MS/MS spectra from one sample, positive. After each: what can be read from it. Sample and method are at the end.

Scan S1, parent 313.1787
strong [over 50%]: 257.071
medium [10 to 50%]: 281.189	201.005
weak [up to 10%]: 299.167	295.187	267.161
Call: Best ion formula, uncertain: C20H25O3+. This scan alone may not settle the call. Some main peaks are unassigned, so the spectrum may be mixed. Retention 1242 s.

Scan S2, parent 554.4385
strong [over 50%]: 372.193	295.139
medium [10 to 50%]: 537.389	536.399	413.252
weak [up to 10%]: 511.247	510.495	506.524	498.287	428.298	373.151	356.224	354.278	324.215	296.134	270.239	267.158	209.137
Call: The ion is C32H60NO6+. This scan alone may not settle the call. Retention 1262 s.

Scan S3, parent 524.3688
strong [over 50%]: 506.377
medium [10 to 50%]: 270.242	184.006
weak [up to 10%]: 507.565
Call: The ion is C26H55NO7P+. Some main peaks are unassigned, so the spectrum may be mixed. Retention 1274 s.

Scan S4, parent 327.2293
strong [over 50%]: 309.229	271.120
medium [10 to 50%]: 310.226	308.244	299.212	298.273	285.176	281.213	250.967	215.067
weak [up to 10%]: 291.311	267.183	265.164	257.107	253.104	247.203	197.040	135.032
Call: Best ion formula, uncertain: C22H31O2+. This scan alone may not settle the call. Some main peaks are unassigned, so the spectrum may be mixed. Retention 1278 s.

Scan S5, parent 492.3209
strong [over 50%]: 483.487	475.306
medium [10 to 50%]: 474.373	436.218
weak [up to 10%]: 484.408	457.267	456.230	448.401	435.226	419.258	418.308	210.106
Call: Best ion formula, uncertain: C28H47NO4P+. This ion alone may not settle the call. Some main peaks are unassigned, so the spectrum may be mixed. Retention 1281 s.

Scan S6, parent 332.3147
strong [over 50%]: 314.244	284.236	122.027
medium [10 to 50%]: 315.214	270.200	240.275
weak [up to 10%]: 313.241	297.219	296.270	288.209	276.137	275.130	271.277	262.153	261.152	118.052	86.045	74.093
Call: The ion is C19H42NO3+. This scan alone may not settle the call. Retention 1296 s.

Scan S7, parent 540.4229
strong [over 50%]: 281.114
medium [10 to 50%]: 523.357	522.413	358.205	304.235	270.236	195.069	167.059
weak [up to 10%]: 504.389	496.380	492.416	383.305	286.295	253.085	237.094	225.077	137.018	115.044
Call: Best ion formula, uncertain: C31H58NO6+. This scan alone may not settle the call. Some main peaks are unassigned, so the spectrum may be mixed. Retention 1297 s.

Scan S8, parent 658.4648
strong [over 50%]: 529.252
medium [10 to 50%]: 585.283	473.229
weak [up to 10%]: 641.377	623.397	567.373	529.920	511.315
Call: The ion is C39H64NO7+. This scan alone may not settle the call. Some main peaks are unassigned, so the spectrum may be mixed. Retention 1302 s.

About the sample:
Organism: Homo sapiens
Acquired on: LTQ Orbitrap Velos
Preparation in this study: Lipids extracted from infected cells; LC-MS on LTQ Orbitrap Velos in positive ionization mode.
Time: 60 h post-infection
Material: cells
Treatment: mock infection
Strain: 2B4
Dose: MOI 5
Method: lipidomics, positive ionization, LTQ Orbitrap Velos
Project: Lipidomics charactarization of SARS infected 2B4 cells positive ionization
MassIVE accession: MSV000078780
